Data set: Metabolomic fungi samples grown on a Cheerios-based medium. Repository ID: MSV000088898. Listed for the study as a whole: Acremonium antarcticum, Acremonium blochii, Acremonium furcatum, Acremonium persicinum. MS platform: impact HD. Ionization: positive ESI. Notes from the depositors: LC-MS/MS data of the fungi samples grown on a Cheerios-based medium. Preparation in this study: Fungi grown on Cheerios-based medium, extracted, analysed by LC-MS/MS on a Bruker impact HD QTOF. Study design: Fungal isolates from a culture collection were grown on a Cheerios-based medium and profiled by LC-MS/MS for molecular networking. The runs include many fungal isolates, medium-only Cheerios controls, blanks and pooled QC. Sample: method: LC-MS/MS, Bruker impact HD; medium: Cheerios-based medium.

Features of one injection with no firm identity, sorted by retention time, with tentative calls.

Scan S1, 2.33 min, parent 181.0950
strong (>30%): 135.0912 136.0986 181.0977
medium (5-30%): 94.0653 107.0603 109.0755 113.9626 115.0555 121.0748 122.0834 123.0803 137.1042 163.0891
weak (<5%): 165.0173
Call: Mass differences fit C2H4O2 to 121.0748. Low-mass fragments fit 135.0912 C8H11N2+, 123.0803 C8H11O+, 109.0755 C6H9N2+, 107.0603 C6H7N2+.

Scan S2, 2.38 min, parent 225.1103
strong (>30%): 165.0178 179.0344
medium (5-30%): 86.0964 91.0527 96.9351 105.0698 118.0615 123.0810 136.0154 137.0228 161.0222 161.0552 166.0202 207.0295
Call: Low-mass fragments fit 105.0698 C8H9+, 86.0964 C5H12N+.

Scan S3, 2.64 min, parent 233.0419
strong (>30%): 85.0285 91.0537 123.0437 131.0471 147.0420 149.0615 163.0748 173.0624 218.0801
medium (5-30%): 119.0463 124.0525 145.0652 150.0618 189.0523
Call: Tentative composition C10H10NaO5+.

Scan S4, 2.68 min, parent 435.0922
strong (>30%): 163.0387 [C9H7O3+] 191.0335 [C10H7O4+] 207.0286 [C10H7O5+] 209.0442 [C10H9O5+] 311.0553
medium (5-30%): 135.0441 [C8H7O2+] 164.0420 165.0177 [C8H5O4+] 179.0330 [C9H7O4+] 181.0489 [C9H9O4+] 192.0403 [C10H8O4+•] 208.0331 269.0446 [C15H9O5+] 285.0390 [C15H9O6+]
Call: C20H19O11+; most likely C20H18O11 as [M+H]+. No structure assigned. Estimated probability 0.82.

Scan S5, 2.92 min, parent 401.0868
strong (>30%): 163.0389 [C9H7O3+]
medium (5-30%): 135.0437 [C8H7O2+] 164.0424 191.0340 [C10H7O4+] 192.0415 271.0607 299.0556 313.0710 341.0654 [C18H13O7+]
weak (<5%): 165.0528 193.0482 229.0486 295.0604
Call: C20H17O9+; most likely C20H16O9 as [M+H]+. No structure assigned. Estimated probability 0.76.

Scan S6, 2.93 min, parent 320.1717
strong (>30%): 136.0612 [C5H6N5+] 148.0615 [C6H6N5+]
medium (5-30%): 124.1116 [C8H14N+] 137.0625 151.0391 [C8H7O3+] 187.0387 [C11H7O3+] 191.0703 [C11H11O3+] 204.1256 [C12H16N2O+•] 254.0729 259.0609 260.0177 260.0611 280.0603 282.0684
Call: Tentative composition C15H22N5O3+. Estimated probability 0.66.
Possible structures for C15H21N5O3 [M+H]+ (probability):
  CC(C)=CCNc1ncnc2c1ncn2C1CC(O)C(CO)O1: 0.35
  5  -Deoxy-deoxyzeatin riboside, CC(C)=CCNc1ncnc2c1ncn2C1OC(C)C(O)C1O: 0.07
  OCC1OC(n2cnc3c(NC4CCCC4)ncnc32)CC1O: 0.06
  not listed: 0.52

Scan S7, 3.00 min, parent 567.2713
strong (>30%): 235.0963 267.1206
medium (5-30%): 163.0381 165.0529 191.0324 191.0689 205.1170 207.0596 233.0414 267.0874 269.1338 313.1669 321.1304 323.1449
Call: No confident match or formula.

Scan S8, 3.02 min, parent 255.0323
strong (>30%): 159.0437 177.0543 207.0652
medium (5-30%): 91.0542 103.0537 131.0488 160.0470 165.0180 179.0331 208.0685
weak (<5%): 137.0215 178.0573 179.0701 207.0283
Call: Candidate ion formulas, none certain: C11H11O5S+ (76% of fragment height). The first would be C11H10O5S as [M+H]+. If C11H11O5S+: fragment formulas: 207.0652 C11H11O4+, 207.0283 C10H7O5+, 179.0331 C9H7O4+, 177.0543 C10H9O3+, 165.0180 C8H5O4+, 159.0437 C10H7O2+, 131.0488 C9H7O+, 103.0537 C8H7+, 91.0542 C7H7+.

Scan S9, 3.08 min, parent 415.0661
strong (>30%): 163.0388 [C9H7O3+] 191.0331 [C10H7O4+] 209.0443 [C10H9O5+] 381.0607
medium (5-30%): 135.0433 [C8H7O2+] 165.0554 167.0329 [C8H7O4+] 173.0230 179.0334 [C9H7O4+] 181.0492 [C9H9O4+] 192.0388 207.0284 [C10H7O5+] 285.0400 399.0716
Call: Tentative composition C20H15O10+. This ion alone may not settle the call. Estimated probability 0.86.

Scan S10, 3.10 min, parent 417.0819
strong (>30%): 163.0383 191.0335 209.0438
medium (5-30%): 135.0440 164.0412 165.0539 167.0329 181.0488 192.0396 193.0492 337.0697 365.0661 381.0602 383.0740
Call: Mass differences fit 2 H2O to 381.0602. Candidate ion formulas, none certain: C21H13N4O6+ (90% of fragment height).

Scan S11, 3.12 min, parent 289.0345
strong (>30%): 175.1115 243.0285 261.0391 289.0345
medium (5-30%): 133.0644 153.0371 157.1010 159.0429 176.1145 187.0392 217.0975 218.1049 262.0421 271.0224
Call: Tentative composition C14H9O7+.

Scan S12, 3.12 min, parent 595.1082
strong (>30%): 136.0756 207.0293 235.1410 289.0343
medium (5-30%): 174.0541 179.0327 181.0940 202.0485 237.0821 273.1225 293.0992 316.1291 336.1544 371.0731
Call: Low-mass fragments fit 136.0756 C8H10NO+. Possible markers: 136.0756 (tyrosine immonium).

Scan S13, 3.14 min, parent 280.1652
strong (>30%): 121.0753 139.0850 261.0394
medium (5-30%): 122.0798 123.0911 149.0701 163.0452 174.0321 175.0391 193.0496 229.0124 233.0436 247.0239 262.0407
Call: Tentative composition C14H22N3O3+. Some main peaks are unassigned, so the spectrum may be mixed.

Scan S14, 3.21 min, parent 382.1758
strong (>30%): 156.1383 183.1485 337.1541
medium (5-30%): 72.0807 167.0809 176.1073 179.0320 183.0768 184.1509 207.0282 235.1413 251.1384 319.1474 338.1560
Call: Tentative composition C21H24N3O4+.

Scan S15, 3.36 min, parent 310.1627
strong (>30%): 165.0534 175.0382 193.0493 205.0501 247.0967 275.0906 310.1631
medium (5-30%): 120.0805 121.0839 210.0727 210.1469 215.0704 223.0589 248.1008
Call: Composition C14H25NNaO5+; not identified further. This ion alone may not settle the call.

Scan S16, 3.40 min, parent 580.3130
strong (>30%): 136.0755 [C8H10NO+] 159.0914 [C10H11N2+] 249.1602 273.0396 287.1397 304.1658 [C18H24O4+•]
medium (5-30%): 130.0648 [C9H8N+] 144.0799 [C10H10N+] 160.0937 191.0815 [C10H11N2O2+] 245.0447 288.1425 322.1557 [C21H22O3+•] 350.1500
Call: C31H42N5O6+; most likely C31H41N5O6 as [M+H]+. No structure assigned. Estimated probability 0.73.
Possible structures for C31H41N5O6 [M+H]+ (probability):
  CCC(C)C(N)C(=O)NC(Cc1ccc(O)cc1)C(=O)NC(Cc1c[nH]c2ccccc12)C(=O)NC(C(=O)O)C(C)C (in silico): 0.05
  CC(C)CC(N)C(=O)NC(Cc1ccc(O)cc1)C(=O)NC(Cc1c[nH]c2ccccc12)C(=O)NC(C(=O)O)C(C)C (in silico): 0.05
  not listed: 0.90

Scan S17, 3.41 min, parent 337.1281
strong (>30%): 207.0650 [C11H11O4+] 215.1068 [C14H15O2+] 231.0650 [C13H11O4+] 245.0808 [C14H13O4+] 273.1122 [C16H17O4+] 301.1078
medium (5-30%): 159.0437 [C10H7O2+] 177.0542 [C10H9O3+] 219.0655 [C12H11O4+] 229.1214 [C15H17O2+] 246.0838 247.0965 [C14H15O4+] 259.0966 [C15H15O4+] 283.0968
Call: [M+H]+ of C17H20O7; probably COc1c(C)c2c(c(O)c1CC=C(C)C(O)CC(=O)O)C(=O)OC2 or a near isomer. Estimated probability 0.77.
Possible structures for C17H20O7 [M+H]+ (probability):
  COc1c(C)c2c(c(O)c1CC=C(C)C(O)CC(=O)O)C(=O)OC2: 0.10
  not listed: 0.90

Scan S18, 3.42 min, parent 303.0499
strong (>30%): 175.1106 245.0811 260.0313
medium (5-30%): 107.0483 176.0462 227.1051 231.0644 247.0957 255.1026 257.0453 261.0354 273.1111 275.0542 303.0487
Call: Composition C15H11O7+; not identified further.

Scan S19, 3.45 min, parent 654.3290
strong (>30%): 235.1442 [C13H19N2O2+] 321.1601 338.1868 [C22H26O3+•] 366.1820
medium (5-30%): 128.1064 [C7H14NO+] 156.1017 [C8H14NO2+] 176.1072 [C11H14NO+] 236.1475 280.1088 310.1904 [C19H24N3O+] 322.1620 339.1902 348.1713 [C23H24O3+•] 367.1846
Call: Tentative composition C37H44N5O6+. This ion alone may not settle the call. Estimated probability 0.62.

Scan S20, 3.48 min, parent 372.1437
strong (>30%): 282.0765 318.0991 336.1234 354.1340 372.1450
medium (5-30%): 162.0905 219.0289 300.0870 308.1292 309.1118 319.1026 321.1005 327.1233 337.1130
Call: Tentative composition C20H22NO6+.

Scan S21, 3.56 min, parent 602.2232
strong (>30%): 219.0649 [C12H11O4+] 293.1022 [C15H17O6+] 315.0840
medium (5-30%): 220.0686 275.0915 [C15H15O5+] 276.0949 294.1057
weak (<5%): 175.0753 [C11H11O2+] 247.0966 295.1081
Call: Tentative composition C30H36NO12+. This ion alone may not settle the call. Estimated probability 0.70.

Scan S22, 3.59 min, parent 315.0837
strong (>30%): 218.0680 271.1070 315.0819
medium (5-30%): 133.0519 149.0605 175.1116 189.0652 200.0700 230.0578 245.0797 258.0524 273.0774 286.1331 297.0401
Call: Composition C15H16NaO6+; not identified further. This ion alone may not settle the call.

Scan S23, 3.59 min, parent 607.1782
strong (>30%): 315.0840 [C15H16NaO6+]
medium (5-30%): 193.0504 289.1059 [C16H17O5+] 299.0887 [C15H16NaO5+] 300.0852 301.1088 304.1581 316.0862 319.1183 329.1010 [C18H17O6+] 330.1013 341.1028 379.0842 [C12H20NaO12+] 380.0896
Call: Tentative composition C30H32NaO12+. Estimated probability 0.71.

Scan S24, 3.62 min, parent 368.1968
strong (>30%): 154.0727 [C7H10N2O2+•] 224.1065 [C15H14NO+] 252.1021 [C16H14NO2+] 253.1015 [C20H13+] 321.1593 [C20H21N2O2+]
medium (5-30%): 132.0435 [C8H6NO+] 158.0590 [C10H8NO+] 200.1066 [C13H14NO+] 225.1093 241.1329 [C15H17N2O+] 282.1239 298.1179 [C16H16N3O3+] 348.1708 366.1812
Call: Tentative composition C21H26N3O3+. Estimated probability 0.58.

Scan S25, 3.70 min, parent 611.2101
strong (>30%): 315.1205 [C16H20NaO5+] 317.1001 [C17H17O6+]
medium (5-30%): 273.1134 301.1083 315.0860 [C17H15O6+] 316.1230 318.1031 341.0999 [C19H17O6+] 342.1037
weak (<5%): 221.0453 302.1116 316.0898 319.1093
Call: Tentative composition C30H36NaO12+. Estimated probability 0.75.

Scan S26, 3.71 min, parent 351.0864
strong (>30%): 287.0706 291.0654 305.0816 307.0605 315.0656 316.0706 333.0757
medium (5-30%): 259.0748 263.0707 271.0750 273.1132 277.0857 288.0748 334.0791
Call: Composition C20H15O6+; not identified further. A better scan would help confirm this.

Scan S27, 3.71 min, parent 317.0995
strong (>30%): 217.0494 [C12H9O4+] 221.0444 [C11H9O5+] 227.1066 255.1015 273.1124
medium (5-30%): 193.0497 [C10H9O4+] 199.1112 [C14H15O+] 207.0649 [C11H11O4+] 212.0831 231.0658 268.0729 274.1157 283.0965 301.1076
Call: Tentative composition C15H18NaO6+. This ion alone may not settle the call. Estimated probability 0.64.

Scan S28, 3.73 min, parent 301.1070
strong (>30%): 212.0828 [C14H12O2+•] 219.0282 [C11H7O5+] 221.0447 [C11H9O5+] 227.1061 [C15H15O2+] 255.1015 [C16H15O3+] 273.1127
medium (5-30%): 178.0261 [C9H6O4+•] 190.0497 199.1120 [C14H15O+] 217.0494 [C12H9O4+] 228.1099 240.0765 [C15H12O3+•] 268.0731 [C16H12O4+•] 283.0977
Call: C17H17O5+; most likely C17H16O5 as [M+H]+. No structure assigned. Estimated probability 0.75.

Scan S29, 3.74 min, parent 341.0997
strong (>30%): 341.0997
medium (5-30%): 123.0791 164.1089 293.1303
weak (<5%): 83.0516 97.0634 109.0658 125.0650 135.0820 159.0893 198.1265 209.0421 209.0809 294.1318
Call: Tentative composition C17H18NaO6+.
